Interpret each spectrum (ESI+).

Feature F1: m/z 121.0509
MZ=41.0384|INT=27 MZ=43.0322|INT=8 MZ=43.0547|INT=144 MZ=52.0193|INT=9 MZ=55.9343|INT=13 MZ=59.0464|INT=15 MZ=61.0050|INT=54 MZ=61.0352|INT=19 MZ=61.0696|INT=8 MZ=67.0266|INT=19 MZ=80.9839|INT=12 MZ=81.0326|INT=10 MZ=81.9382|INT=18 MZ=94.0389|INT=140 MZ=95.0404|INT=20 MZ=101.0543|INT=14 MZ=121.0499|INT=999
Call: The ion is C5H5N4+. Eluted at 18 s.

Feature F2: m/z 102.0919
MZ=41.0391|INT=201 [C3H5+ loss of C2H7NO] MZ=42.0347|INT=452 [C2H4N+ loss of C3H8O] MZ=43.0548|INT=999 [C3H7+ loss of C2H5NO] MZ=44.0571|INT=49 MZ=61.0080|INT=128
Call: Tentative composition C5H12NO+. Eluted at 35 s.

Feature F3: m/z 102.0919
MZ=41.0396|INT=139 [C3H5+ loss of C2H7NO] MZ=42.0348|INT=450 [C2H4N+ loss of C3H8O] MZ=43.0550|INT=999 [C3H7+ loss of C2H5NO] MZ=44.0583|INT=36 MZ=61.0080|INT=75 MZ=64.0157|INT=35
Call: Tentative composition C5H12NO+. Eluted at 68 s.

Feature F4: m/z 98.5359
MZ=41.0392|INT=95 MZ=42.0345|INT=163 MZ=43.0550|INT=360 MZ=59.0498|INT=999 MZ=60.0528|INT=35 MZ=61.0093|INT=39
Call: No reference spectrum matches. No formula scored well. Eluted at 70 s.

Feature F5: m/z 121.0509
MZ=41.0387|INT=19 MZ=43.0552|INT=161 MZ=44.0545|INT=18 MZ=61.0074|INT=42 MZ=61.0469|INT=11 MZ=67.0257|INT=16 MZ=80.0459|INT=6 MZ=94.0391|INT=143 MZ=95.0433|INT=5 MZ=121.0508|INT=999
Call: The ion is C5H5N4+. Eluted at 97 s.

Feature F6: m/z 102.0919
MZ=41.0393|INT=183 [C3H5+ loss of C2H7NO] MZ=42.0347|INT=456 [C2H4N+ loss of C3H8O] MZ=43.0550|INT=999 [C3H7+ loss of C2H5NO] MZ=44.0590|INT=60 MZ=61.0079|INT=86 MZ=64.0162|INT=33
Call: Tentative composition C5H12NO+. Eluted at 132 s.

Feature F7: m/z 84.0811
MZ=41.0404|INT=103 MZ=42.0343|INT=999 [C2H4N+ loss of C3H6] MZ=43.0480|INT=207 MZ=47.0486|INT=41
Call: [M+H]+ of C5H9N; best candidate, uncertain: Isovaleronitrile, CC(C)CC#N. This scan alone may not settle the call. Eluted at 153 s.
Structure candidates for C5H9N [M+H]+, most likely first: Isovaleronitrile, CC(C)CC#N (0.59) | Pentanenitrile, CCCCC#N (0.03) | something else (0.38)

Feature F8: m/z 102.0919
MZ=41.0395|INT=224 [C3H5+ loss of C2H7NO] MZ=42.0348|INT=404 [C2H4N+ loss of C3H8O] MZ=43.0549|INT=999 [C3H7+ loss of C2H5NO] MZ=44.0585|INT=44 MZ=61.0082|INT=84 MZ=64.0154|INT=40
Call: Tentative composition C5H12NO+. Eluted at 161 s.

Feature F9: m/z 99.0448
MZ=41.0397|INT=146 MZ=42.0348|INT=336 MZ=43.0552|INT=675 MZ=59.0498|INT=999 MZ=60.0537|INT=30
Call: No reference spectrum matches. No formula scored well. Fragments with one fitting formula: 59.0498 C3H7O+, 43.0552 C3H7+, 42.0348 C2H4N+. Eluted at 237 s.

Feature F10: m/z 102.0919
MZ=41.0392|INT=187 [C3H5+ loss of C2H7NO] MZ=42.0344|INT=466 [C2H4N+ loss of C3H8O] MZ=43.0549|INT=999 [C3H7+ loss of C2H5NO] MZ=44.0578|INT=54 MZ=61.0106|INT=52
Call: Tentative composition C5H12NO+. Eluted at 274 s.

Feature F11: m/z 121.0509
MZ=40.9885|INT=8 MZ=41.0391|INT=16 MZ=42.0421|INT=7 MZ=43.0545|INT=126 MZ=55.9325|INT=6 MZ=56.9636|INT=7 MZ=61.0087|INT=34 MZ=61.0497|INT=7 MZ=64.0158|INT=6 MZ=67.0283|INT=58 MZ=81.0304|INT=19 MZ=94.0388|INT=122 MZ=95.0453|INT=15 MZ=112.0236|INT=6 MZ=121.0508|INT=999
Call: The ion is C5H5N4+. Eluted at 293 s.

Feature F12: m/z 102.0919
MZ=41.0392|INT=192 [C3H5+ loss of C2H7NO] MZ=42.0348|INT=469 [C2H4N+ loss of C3H8O] MZ=43.0548|INT=999 [C3H7+ loss of C2H5NO] MZ=44.0593|INT=46 MZ=61.0079|INT=61 MZ=64.0162|INT=38
Call: Tentative composition C5H12NO+. Eluted at 347 s.

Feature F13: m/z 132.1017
MZ=41.0389|INT=154 [C3H5+ loss of C3H9NO2] MZ=44.0496|INT=109 [C2H6N+ loss of C4H8O2] MZ=55.0603|INT=32 MZ=57.0181|INT=53 MZ=69.0700|INT=133 [C5H9+ loss of CH5NO2] MZ=73.0671|INT=31 MZ=86.0968|INT=999 [C5H12N+ loss of CH2O2] MZ=87.0979|INT=104
Call: [M+H]+ of C6H13NO2; probably Leucine, CC(C)CC(N)C(=O)O or a near isomer. Eluted at 367 s.
Structure candidates for C6H13NO2 [M+H]+, most likely first: Leucine, CC(C)CC(N)C(=O)O (0.70) | something else (0.30)

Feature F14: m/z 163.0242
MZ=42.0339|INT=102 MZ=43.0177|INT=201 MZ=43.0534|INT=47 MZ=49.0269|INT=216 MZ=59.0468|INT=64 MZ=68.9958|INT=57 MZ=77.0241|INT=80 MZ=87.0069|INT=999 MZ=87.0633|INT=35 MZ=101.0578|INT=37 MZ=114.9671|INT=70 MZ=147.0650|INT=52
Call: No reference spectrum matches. No formula scored well. Fragments with one fitting formula: 87.0069 C3H3O3+, 43.0177 C2H3O+, 42.0339 C2H4N+. Eluted at 378 s.

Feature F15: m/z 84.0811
MZ=41.0388|INT=180 [C3H5+ loss of C2H5N] MZ=42.0345|INT=999 [C2H4N+ loss of C3H6] MZ=43.0503|INT=205 MZ=44.0530|INT=39 MZ=47.0493|INT=54
Call: Likely formula C5H9N ([M+H]+, ion C5H10N+). Class: Organonitrogen compounds. Eluted at 408 s.
Structure candidates for C5H9N [M+H]+, most likely first: Isovaleronitrile, CC(C)CC#N (0.20) | something else (0.80)

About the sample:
Organism: Fraxinus excelsior
MS platform: 6520 Q-TOF LC/MS (Agilent)
Health: low susceptibility to ash dieback (tolerant)
Material: leaf
Extract: 80% methanol
Genotype: tree genotype C
Dataset: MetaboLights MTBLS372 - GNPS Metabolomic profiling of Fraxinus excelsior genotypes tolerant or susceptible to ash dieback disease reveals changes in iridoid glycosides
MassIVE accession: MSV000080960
